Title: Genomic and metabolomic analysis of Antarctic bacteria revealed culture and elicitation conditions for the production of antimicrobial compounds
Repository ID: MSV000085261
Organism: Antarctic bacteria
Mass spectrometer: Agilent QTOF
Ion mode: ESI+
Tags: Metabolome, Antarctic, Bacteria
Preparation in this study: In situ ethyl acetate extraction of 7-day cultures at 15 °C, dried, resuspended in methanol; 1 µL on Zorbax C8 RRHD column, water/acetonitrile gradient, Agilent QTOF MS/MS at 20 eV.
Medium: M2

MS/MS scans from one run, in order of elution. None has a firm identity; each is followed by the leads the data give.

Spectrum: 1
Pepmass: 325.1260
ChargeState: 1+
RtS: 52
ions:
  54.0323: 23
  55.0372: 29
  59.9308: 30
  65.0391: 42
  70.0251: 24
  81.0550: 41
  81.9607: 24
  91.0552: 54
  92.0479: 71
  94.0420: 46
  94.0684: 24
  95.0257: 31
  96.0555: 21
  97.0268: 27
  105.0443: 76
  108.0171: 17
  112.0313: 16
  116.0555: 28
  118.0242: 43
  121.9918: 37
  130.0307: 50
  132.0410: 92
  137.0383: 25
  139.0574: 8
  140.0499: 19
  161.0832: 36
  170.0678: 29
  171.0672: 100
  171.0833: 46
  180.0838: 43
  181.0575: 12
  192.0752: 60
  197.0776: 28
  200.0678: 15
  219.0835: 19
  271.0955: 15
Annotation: Mass differences fit 3 H2O to 271.0955. By mass alone: 65.0391 C5H5+, 54.0323 C3H4N+.

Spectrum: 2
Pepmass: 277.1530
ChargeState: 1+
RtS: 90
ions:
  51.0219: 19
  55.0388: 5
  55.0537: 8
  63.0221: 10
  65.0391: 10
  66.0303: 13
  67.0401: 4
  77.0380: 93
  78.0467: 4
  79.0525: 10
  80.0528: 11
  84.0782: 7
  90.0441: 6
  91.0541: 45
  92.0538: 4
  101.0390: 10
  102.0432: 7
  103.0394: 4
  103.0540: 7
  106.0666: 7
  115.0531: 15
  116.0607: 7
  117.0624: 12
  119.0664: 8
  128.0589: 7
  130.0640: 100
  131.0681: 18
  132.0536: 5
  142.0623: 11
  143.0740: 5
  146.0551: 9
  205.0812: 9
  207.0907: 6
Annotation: Tentative formulas, best first: C15H21N2O3+ 0.56. Top candidate: [M+H]+ of C15H20N2O3. If C15H21N2O3+: fragment formulas: 207.0907 C14H11N2+, 130.0640 C9H8N+, 115.0531 C9H7+, 103.0540 C8H7+, 103.0394 C4H7O3+, 101.0390 C8H5+, 91.0541 C7H7+, 79.0525 C6H7+, 77.0380 C6H5+, 65.0391 C5H5+, 63.0221 C5H3+, 55.0537 C4H7+, 51.0219 C4H3+. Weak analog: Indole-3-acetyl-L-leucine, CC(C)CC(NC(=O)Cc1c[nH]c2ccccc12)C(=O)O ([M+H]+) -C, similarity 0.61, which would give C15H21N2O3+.

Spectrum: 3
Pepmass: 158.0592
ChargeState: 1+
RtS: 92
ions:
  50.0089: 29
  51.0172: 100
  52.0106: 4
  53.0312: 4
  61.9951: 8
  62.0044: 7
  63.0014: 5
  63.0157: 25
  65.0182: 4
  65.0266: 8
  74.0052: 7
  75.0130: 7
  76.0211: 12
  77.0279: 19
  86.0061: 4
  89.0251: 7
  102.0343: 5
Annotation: Ion formula probably C10H8NO+. A better scan would help confirm this. Some main peaks are unassigned, so the spectrum may be mixed.

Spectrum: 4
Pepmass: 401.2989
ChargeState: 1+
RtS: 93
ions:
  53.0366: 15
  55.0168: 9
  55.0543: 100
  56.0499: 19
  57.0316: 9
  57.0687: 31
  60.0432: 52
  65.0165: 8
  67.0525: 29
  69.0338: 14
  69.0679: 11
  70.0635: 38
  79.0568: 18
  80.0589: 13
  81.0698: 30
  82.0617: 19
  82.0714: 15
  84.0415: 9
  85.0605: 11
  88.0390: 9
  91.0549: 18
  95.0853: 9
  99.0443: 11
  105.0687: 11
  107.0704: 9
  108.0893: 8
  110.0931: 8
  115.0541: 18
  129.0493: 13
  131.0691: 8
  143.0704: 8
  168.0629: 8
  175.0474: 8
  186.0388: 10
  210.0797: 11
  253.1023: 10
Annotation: By mass alone: 115.0541 C9H7+, 95.0853 C7H11+, 88.0390 C3H6NO2+, 81.0698 C6H9+, 70.0635 C4H8N+, 60.0432 C2H6NO+, 57.0687 C4H9+, 56.0499 C3H6N+, 55.0543 C4H7+, 55.0168 C3H3O+. Possible markers: 70.0635 (proline immonium). Tentative formulas, best first: C21H41N2O5+ 0.41.

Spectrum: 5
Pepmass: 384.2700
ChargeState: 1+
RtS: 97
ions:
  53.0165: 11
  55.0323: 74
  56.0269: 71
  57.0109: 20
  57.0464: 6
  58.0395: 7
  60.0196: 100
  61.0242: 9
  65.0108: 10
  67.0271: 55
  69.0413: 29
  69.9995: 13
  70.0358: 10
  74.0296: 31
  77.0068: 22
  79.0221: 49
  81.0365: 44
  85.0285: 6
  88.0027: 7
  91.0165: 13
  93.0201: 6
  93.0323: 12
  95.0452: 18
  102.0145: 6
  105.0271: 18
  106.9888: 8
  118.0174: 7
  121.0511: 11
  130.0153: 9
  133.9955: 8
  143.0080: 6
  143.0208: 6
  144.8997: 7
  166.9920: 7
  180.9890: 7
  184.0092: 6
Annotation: By mass alone: 85.0285 C4H5O2+.

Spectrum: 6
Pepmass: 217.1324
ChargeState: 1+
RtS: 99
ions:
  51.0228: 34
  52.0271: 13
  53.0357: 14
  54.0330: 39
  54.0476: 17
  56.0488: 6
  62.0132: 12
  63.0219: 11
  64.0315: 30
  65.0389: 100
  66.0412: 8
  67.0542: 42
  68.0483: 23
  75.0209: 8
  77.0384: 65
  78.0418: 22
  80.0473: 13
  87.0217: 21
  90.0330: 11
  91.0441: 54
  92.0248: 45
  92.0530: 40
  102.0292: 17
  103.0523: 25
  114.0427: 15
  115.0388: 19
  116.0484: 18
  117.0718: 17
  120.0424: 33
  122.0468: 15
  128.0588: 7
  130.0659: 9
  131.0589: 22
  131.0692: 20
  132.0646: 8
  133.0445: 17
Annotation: By mass alone: 67.0542 C5H7+, 65.0389 C5H5+, 56.0488 C3H6N+, 54.0330 C3H4N+.

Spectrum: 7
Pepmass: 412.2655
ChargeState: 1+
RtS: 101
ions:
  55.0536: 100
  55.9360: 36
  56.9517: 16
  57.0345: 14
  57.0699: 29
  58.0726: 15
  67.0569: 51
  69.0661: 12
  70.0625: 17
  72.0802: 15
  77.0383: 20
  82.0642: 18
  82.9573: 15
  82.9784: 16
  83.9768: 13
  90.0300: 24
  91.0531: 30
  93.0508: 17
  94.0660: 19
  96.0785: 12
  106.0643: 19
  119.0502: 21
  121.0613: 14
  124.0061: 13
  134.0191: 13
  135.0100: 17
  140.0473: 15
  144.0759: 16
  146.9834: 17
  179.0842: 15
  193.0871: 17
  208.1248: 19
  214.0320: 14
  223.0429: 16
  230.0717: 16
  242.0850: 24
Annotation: By mass alone: 94.0660 C6H8N+, 72.0802 C4H10N+, 57.0699 C4H9+, 57.0345 C3H5O+, 55.0536 C4H7+.

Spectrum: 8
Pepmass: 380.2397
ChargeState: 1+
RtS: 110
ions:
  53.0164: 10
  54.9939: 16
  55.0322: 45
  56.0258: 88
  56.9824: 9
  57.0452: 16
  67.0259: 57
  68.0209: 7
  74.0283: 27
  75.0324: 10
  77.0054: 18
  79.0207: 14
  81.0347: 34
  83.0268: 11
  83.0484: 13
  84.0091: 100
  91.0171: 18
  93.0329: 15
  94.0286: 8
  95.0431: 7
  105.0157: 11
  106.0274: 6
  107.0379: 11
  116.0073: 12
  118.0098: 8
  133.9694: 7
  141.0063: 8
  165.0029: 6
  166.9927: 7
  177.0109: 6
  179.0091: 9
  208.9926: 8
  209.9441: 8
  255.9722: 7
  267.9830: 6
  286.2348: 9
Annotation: By mass alone: 84.0091 C3H2NO2+, 81.0347 C5H5O+, 57.0452 C2H5N2+.

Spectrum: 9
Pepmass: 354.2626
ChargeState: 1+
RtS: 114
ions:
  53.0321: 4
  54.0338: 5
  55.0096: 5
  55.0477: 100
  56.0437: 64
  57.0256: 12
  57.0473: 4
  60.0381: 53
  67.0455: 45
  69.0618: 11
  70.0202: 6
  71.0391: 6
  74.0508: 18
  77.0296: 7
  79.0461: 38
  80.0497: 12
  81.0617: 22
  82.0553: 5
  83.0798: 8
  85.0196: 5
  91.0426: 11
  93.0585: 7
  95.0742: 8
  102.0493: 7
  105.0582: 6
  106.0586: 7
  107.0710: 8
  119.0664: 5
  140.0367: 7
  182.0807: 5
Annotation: Ion formula probably C18H37NNaO4+. Another ion of the same compound would help confirm this. Some main peaks are unassigned, so the spectrum may be mixed.

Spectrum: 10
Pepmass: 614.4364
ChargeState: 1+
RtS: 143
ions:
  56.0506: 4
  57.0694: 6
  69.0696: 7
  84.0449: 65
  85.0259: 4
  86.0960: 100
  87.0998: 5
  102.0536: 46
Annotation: By mass alone: 102.0536 C4H8NO2+, 86.0960 C5H12N+, 84.0449 C4H6NO+, 69.0696 C5H9+, 57.0694 C4H9+. Possible markers: 86.0960 (leucine or isoleucine immonium), 84.0449 (glutamate or glutamine fragment).

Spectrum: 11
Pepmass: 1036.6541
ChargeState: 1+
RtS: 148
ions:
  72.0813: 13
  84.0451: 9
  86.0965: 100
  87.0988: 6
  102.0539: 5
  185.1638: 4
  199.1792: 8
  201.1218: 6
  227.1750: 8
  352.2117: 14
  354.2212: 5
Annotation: By mass alone: 102.0539 C4H8NO2+, 86.0965 C5H12N+, 84.0451 C4H6NO+, 72.0813 C4H10N+. Possible markers: 86.0965 (leucine or isoleucine immonium). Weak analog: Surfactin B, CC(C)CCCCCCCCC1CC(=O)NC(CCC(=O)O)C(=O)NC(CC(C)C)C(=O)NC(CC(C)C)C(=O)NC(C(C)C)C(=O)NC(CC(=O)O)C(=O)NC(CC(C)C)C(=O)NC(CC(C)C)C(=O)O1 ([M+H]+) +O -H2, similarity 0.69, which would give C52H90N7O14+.
